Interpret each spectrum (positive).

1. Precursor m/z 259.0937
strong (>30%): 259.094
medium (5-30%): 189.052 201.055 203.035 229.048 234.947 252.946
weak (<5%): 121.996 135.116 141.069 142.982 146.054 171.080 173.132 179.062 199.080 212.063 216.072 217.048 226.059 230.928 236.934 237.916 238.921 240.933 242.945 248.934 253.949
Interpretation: Mass differences fit C3H6 to 217.048. Retention time: 254 s.

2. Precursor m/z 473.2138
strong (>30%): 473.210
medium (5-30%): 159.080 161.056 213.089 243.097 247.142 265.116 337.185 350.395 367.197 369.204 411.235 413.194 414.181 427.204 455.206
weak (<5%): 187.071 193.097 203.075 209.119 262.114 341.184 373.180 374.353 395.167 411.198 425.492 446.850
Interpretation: Ranked ion formulas (unconfirmed): C21H33N2O10+ 0.41. Mass differences fit H2O to 455.206, C2H4O2 to 413.194, C6H6 to 395.167. Retention time: 279 s.

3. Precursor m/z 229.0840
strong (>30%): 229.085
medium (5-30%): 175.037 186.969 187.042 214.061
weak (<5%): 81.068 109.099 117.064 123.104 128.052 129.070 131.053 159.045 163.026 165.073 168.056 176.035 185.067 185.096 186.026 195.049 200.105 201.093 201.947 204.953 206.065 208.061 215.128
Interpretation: Ion formula C14H13O3+; adduct and structure open. This scan alone may not settle the call. Retention time: 284 s.

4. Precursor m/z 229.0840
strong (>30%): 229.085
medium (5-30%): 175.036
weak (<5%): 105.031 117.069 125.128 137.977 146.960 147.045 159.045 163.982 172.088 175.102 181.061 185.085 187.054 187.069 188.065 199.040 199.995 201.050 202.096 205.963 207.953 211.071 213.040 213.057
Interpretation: Ion formula C14H13O3+; adduct and structure open. This scan alone may not settle the call. Retention time: 383 s.

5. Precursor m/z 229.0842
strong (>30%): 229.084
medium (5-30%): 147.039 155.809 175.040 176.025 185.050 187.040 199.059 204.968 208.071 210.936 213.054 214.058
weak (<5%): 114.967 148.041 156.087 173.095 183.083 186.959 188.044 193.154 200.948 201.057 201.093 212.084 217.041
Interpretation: Ion formula C14H13O3+; adduct and structure open. This scan alone may not settle the call. Retention time: 420 s.

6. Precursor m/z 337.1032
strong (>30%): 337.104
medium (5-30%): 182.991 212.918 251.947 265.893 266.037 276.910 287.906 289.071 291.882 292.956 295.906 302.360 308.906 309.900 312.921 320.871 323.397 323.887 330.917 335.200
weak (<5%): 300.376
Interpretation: Best ion formula, uncertain: C18H18NaO5+. This ion alone may not settle the call. Retention time: 455 s.

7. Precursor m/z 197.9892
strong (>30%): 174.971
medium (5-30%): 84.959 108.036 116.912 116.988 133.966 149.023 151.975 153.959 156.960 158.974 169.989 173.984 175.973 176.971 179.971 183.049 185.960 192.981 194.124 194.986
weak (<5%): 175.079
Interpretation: Reads as inorganic or metal-containing ion. This scan alone may not settle the call. Retention time: 530 s.

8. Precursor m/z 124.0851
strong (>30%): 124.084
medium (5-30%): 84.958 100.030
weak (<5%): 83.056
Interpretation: Reads as inorganic or metal-containing ion. This scan alone may not settle the call. Retention time: 608 s.

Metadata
Organism or sample type: Citrus sinensis
Instrument: maXis 4G
Preparation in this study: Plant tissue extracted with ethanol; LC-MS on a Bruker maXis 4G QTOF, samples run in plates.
Hlb disease rating: 3
Genotype: rootstock: Cleopatra Mandarin
Material: Budwood
Strain: Temple
Dataset: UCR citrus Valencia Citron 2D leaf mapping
